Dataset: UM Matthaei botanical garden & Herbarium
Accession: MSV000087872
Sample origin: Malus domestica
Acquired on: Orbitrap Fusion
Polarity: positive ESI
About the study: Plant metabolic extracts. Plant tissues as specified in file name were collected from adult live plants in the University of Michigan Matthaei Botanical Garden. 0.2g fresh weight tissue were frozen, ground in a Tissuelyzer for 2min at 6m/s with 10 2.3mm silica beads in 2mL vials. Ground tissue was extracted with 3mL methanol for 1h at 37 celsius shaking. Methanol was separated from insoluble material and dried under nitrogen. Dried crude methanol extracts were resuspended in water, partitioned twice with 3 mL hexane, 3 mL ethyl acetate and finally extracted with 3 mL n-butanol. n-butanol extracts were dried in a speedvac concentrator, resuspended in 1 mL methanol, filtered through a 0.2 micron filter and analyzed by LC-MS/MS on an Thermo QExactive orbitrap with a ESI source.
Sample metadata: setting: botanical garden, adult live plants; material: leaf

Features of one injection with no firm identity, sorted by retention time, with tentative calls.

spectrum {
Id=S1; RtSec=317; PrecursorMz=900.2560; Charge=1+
102.103[2.0]
133.158[2.1]
153.019[3.1]
181.050[13.7] [C9H9O4+]
228.065[30.6] [C13H10NO3+]
395.100[3.9]
396.108[7.2] [C21H18NO7+]
408.107[5.1] [C22H18NO7+]
422.123[42.3] [C23H20NO7+]
450.117[27.0] [C24H20NO8+]
558.140[8.5] [C30H24NO10+]
576.150[100.0] [C30H26NO11+]
738.204[3.3]
}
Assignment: C42H46NO21+; most likely C42H45NO21 as [M+H]+. No structure assigned.

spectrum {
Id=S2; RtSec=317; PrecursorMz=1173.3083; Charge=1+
107.049[17.1] [C7H7O+]
127.039[8.9] [C6H7O3+]
139.039[5.2] [C7H7O3+]
153.018[21.1] [C7H5O4+]
181.049[48.7] [C9H9O4+]
181.913[4.4]
205.048[4.4]
353.065[7.4] [C19H13O7+]
377.064[4.3] [C21H13O7+]
395.076[48.7] [C21H15O8+]
407.074[8.0]
431.081[4.3] [C17H19O13+]
437.087[23.8] [C23H17O9+]
449.085[18.7] [C24H17O9+]
491.097[6.3] [C26H19O10+]
501.119[9.9] [C28H21O9+]
521.108[5.2]
525.880[4.4]
533.110[8.1]
543.127[59.7]
555.128[18.2]
557.102[6.3]
575.117[6.1]
597.140[24.4]
669.159[13.8]
681.154[28.2]
719.040[4.6]
723.167[26.3] [C21H39O27+]
849.201[100.0] [C45H37O17+]
947.706[4.5]
948.237[4.6]
1011.240[4.6]
}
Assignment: Tentative composition C57H57O27+.

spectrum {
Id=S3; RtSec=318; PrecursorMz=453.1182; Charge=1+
91.055[7.9] [C7H7+]
104.107[6.2]
105.034[21.1] [C7H5O+]
119.049[4.9] [C8H7O+]
123.044[13.6] [C7H7O2+]
127.039[37.5] [C6H7O3+]
145.028[8.2] [C9H5O2+]
153.018[47.4] [C7H5O4+]
165.055[38.4] [C9H9O3+]
169.050[4.1] [C8H9O4+]
181.049[5.2] [C9H9O4+]
184.073[6.1]
211.075[13.3] [C14H11O2+]
215.070[76.3] [C13H11O3+]
223.075[17.4] [C15H11O2+]
225.092[9.6] [C15H13O2+]
235.075[5.1] [C16H11O2+]
237.091[23.1] [C16H13O2+]
239.070[32.2] [C15H11O3+]
249.054[12.0] [C16H9O3+]
253.086[33.5] [C16H13O3+]
254.093[5.7]
257.081[21.3] [C15H13O4+ (C9H8O5 lost)]
263.070[18.5] [C17H11O3+ (C7H10O6 lost)]
265.085[7.7] [C17H13O3+ (C7H8O6 lost)]
267.065[100.0] [C16H11O4+ (C8H10O5 lost)]
272.068[4.5]
281.081[27.8] [C17H13O4+ (C7H8O5 lost)]
283.096[22.2] [C17H15O4+ (C7H6O5 lost)]
285.038[4.3] [C15H9O6+ (C9H12O3 lost)]
291.065[15.2] [C18H11O4+ (C6H10O5 lost)]
291.156[5.4]
309.076[44.8] [C18H13O5+ (C6H8O4 lost)]
327.087[4.8] [C18H15O6+ (C6H6O3 lost)]
379.118[21.6] [C22H19O6+ (C2H2O3 lost)]
417.098[7.3] [C24H17O7+ (2 H2O lost)]
}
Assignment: C24H21O9+; most likely C24H20O9 as [M+H]+. No structure assigned.

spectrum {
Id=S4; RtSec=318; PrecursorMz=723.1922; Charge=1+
107.049[24.8] [C7H7O+]
127.039[1.8]
153.018[1.6]
153.055[1.1]
181.049[100.0] [C9H9O4+]
215.034[1.2]
215.198[1.1]
235.060[23.1] [C12H11O5+]
243.028[1.3]
245.045[1.1]
275.054[6.4] [C14H11O6+]
287.055[1.6]
329.066[1.8]
353.067[1.2]
365.103[1.3]
381.096[24.2] [C21H17O7+]
393.098[3.5]
395.074[1.2]
407.112[10.1] [C23H19O7+]
435.104[5.2]
532.210[1.0]
533.143[1.2]
543.128[3.8]
561.139[19.4] [C30H25O11+ (C6H10O5 lost)]
584.542[1.1]
}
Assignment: Tentative composition C36H35O16+.

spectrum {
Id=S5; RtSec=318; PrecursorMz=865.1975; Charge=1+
83.015[3.4]
106.096[3.9]
107.049[8.4] [C7H7O+]
127.039[41.6] [C6H7O3+]
153.018[100.0] [C7H5O4+]
165.055[16.5] [C9H9O3+]
175.039[4.1] [C10H7O3+]
181.049[12.2] [C9H9O4+]
227.072[4.3]
235.131[3.6]
239.072[3.9]
253.049[8.5] [C15H9O4+]
267.065[10.6] [C16H11O4+]
269.081[18.7] [C16H13O4+]
295.060[15.1] [C17H11O5+]
330.032[3.9]
379.084[6.3] [C21H15O7+]
393.096[7.5] [C22H17O7+]
403.080[4.7] [C23H15O7+]
417.098[7.9] [C24H17O7+]
421.091[9.5] [C23H17O8+]
445.091[14.2] [C25H17O8+]
447.074[4.7] [C24H15O9+]
449.086[5.4] [C24H17O9+]
450.098[4.7]
459.106[34.5]
487.103[29.2] [C27H19O9+]
519.093[7.0] [C27H19O11+]
553.113[5.5] [C31H21O10+]
571.122[10.3] [C31H23O11+]
585.139[6.8] [C32H25O11+]
595.124[4.7] [C33H23O11+]
613.131[29.8]
747.521[6.8]
}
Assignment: Tentative composition C45H37O18+.

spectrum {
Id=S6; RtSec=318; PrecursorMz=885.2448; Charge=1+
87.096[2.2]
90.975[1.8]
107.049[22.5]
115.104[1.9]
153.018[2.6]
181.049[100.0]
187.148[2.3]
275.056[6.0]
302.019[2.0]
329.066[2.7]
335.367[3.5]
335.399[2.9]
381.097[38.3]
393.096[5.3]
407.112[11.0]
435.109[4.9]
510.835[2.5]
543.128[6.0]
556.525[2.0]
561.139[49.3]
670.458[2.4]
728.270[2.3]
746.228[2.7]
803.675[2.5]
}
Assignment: Losses from the precursor: C12H20O10 to 561.139. Low-mass fragments fit 107.049 C7H7O+.

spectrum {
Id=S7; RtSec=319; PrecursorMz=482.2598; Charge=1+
81.034[7.1] [C5H5O+]
81.071[6.3] [C6H9+]
84.032[1.7]
85.029[4.1] [C4H5O2+]
97.029[2.6]
109.029[5.3] [C6H5O2+]
121.101[1.5]
123.117[5.2] [C9H15+]
127.039[14.8] [C6H7O3+]
127.075[2.1]
129.163[1.8]
145.049[2.9]
147.117[26.6] [C11H15+]
165.127[40.8] [C11H17O+]
183.138[10.5] [C11H19O2+]
193.122[6.5] [C12H17O2+]
205.958[1.7]
211.133[6.5] [C12H19O3+]
220.797[1.8]
229.143[51.6] [C12H21O4+]
229.165[3.7]
253.144[2.7]
254.990[1.8]
267.159[43.6]
285.169[100.0] [C15H25O5+ (C6H15NO6 lost)]
295.153[2.3]
337.164[21.1] [C18H25O6+ (C3H15NO5 lost)]
355.175[38.3] [C18H27O7+ (C3H13NO4 lost)]
373.185[19.0] [C18H29O8+ (C3H11NO3 lost)]
462.697[1.9]
}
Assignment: Tentative composition C21H40NO11+.

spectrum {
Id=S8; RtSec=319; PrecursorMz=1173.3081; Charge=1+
90.916[4.0]
107.049[31.8] [C7H7O+]
127.039[11.3] [C6H7O3+]
153.018[23.8] [C7H5O4+]
181.050[43.8] [C9H9O4+]
289.070[10.3] [C15H13O6+]
353.065[7.9] [C19H13O7+]
377.063[9.0]
395.075[58.5] [C21H15O8+]
407.077[9.6] [C22H15O8+]
437.085[31.5]
449.085[15.1]
501.115[9.7]
521.110[8.0]
533.109[11.5]
543.128[71.4]
555.128[9.5]
557.108[5.3]
597.136[8.6]
597.586[5.8]
669.155[6.7] [C18H37O26+]
681.159[39.9]
723.169[13.6]
738.975[5.9]
747.325[5.5]
747.513[8.6]
849.203[100.0] [C45H37O17+]
}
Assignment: Tentative composition C57H57O27+.

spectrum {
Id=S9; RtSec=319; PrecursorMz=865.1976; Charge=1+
127.039[35.0] [C6H7O3+]
150.197[5.0]
153.018[100.0] [C7H5O4+]
163.040[5.9] [C9H7O3+]
165.055[19.4] [C9H9O3+]
181.049[12.5]
253.050[7.2] [C15H9O4+]
267.065[13.4] [C16H11O4+]
269.081[21.9] [C16H13O4+]
295.060[14.2] [C17H11O5+]
301.072[7.7] [C16H13O6+]
375.086[5.2] [C22H15O6+]
393.098[8.5] [C22H17O7+]
395.115[8.0] [C22H19O7+]
409.083[5.3]
417.097[5.5] [C24H17O7+]
421.093[11.0] [C23H17O8+]
445.094[15.5] [C25H17O8+]
449.087[8.1] [C24H17O9+]
459.107[34.8] [C26H19O8+]
487.101[33.9] [C27H19O9+]
571.120[10.3]
595.124[8.1] [C33H23O11+]
613.131[26.3]
856.744[6.3]
}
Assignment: Tentative composition C45H37O18+.

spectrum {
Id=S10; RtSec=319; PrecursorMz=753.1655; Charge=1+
82.003[1.9]
83.910[2.1]
84.890[2.0]
153.018[5.8] [C7H5O4+]
181.049[32.0] [C9H9O4+]
210.089[2.3]
218.950[2.4]
270.102[2.4]
338.041[3.9]
351.051[13.3] [C19H11O7+]
385.690[2.4]
393.061[3.2]
411.071[100.0] [C21H15O9+]
423.071[10.0] [C22H15O9+]
437.088[3.2]
465.081[4.4] [C24H17O10+]
573.105[3.9]
591.113[69.0] [C30H23O13+ (C6H10O5 lost)]
}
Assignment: Tentative composition C36H33O18+.

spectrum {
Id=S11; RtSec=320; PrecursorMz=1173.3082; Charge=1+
107.049[16.8] [C7H7O+]
127.039[2.8]
149.060[1.4]
153.018[8.5] [C7H5O4+]
181.049[30.8] [C9H9O4+]
335.054[2.0]
343.081[4.9] [C18H15O7+]
353.066[3.6]
365.063[1.8]
377.065[4.0] [C21H13O7+]
393.097[2.6]
395.076[28.0] [C21H15O8+]
407.076[3.2]
421.091[1.9]
437.086[19.8] [C23H17O9+]
449.089[6.3] [C24H17O9+]
491.097[3.3]
501.118[9.9] [C28H21O9+]
513.116[1.9]
521.108[4.0]
525.113[2.7]
533.111[6.6]
543.128[66.9]
555.129[11.0]
557.107[2.6]
575.118[2.7]
597.138[3.4]
599.120[1.4]
669.162[6.1] [C36H29O13+]
681.160[31.3]
705.161[2.5]
723.172[12.1]
747.501[1.7]
831.188[2.7]
849.202[100.0] [C45H37O17+]
1011.255[1.5]
}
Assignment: Tentative composition C57H57O27+.

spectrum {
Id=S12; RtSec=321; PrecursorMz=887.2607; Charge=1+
69.002[3.5]
107.049[40.4] [C7H7O+]
127.039[8.7] [C6H7O3+]
153.018[6.4] [C7H5O4+]
162.203[4.2]
163.039[4.6] [C9H7O3+]
181.050[16.1] [C9H9O4+]
247.060[47.1] [C13H11O5+]
247.164[4.3]
271.060[9.0] [C15H11O5+]
289.070[100.0] [C15H13O6+]
289.101[7.4] [C23H13+]
313.070[7.3] [C17H13O6+]
331.080[9.9] [C17H15O7+]
355.081[10.1] [C19H15O7+]
379.082[5.3] [C21H15O7+]
395.112[8.5] [C22H19O7+]
415.103[10.1] [C21H19O9+]
419.769[4.4]
437.124[24.0] [C24H21O8+]
439.101[10.1]
563.153[6.4] [C30H27O11+]
}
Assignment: Tentative composition C42H47O21+.
Structure candidates for C42H46O21 [M+H]+, most likely first: O=C(CCc1cc(O)c(O)c(-c2c(OC3OC(CO)C(O)C(O)C3O)cc(O)c(C(=O)CCc3ccc(O)cc3)c2O)c1)c1c(O)cc(O)cc1OC1OC(CO)C(O)C(O)C1O 0.24; not listed 0.76

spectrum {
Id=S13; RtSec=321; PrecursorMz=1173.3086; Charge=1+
107.050[11.8] [C7H7O+]
127.039[3.4]
149.059[1.3]
153.018[7.4] [C7H5O4+]
153.054[1.2]
181.049[29.3] [C9H9O4+]
335.055[2.4]
353.065[2.7]
377.064[3.1]
395.076[31.8] [C21H15O8+]
407.076[5.2] [C22H15O8+]
419.076[1.3]
423.107[1.1]
437.086[21.8] [C23H17O9+]
449.086[7.3] [C24H17O9+]
491.097[2.5]
501.118[10.0] [C28H21O9+]
503.099[1.3]
513.120[1.2]
521.109[3.8]
525.116[2.6]
533.107[6.2]
543.128[65.8]
555.129[11.6]
557.107[2.0]
569.148[1.3]
575.117[2.4]
597.136[2.8]
669.160[7.4]
681.160[31.9]
683.141[1.2]
701.150[1.2]
705.158[1.6]
723.170[12.2]
831.189[2.9]
849.202[100.0] [C45H37O17+]
}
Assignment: Tentative composition C57H57O27+.

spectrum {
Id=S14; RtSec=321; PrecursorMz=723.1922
107.049[17.3] [C7H7O+]
109.030[1.6]
127.039[2.1]
149.059[2.7]
153.018[2.3]
153.054[1.8]
165.127[2.2]
181.049[100.0] [C9H9O4+]
181.959[1.6]
229.144[2.5]
230.146[2.5]
233.044[1.5]
243.029[1.9]
245.045[1.6]
275.054[5.9] [C14H11O6+]
329.065[2.0]
337.164[2.7]
338.167[1.6]
355.173[1.8]
356.178[1.9]
381.096[41.7] [C21H17O7+]
393.096[5.3] [C22H17O7+]
407.112[19.5] [C23H19O7+]
435.106[10.0] [C24H19O8+]
437.716[1.8]
543.128[4.4] [C30H23O10+ (C6H12O6 lost)]
561.052[2.5]
561.138[46.0] [C30H25O11+ (C6H10O5 lost)]
575.478[1.6]
661.719[1.6]
}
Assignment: Tentative composition C36H35O16+.

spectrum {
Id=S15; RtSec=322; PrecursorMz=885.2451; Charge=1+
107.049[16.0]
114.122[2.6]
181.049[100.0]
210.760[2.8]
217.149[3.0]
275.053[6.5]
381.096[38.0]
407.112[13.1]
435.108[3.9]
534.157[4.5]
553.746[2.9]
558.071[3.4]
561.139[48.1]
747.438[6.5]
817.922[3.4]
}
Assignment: Losses from the precursor: C12H20O10 to 561.139. Low-mass fragments fit 107.049 C7H7O+.
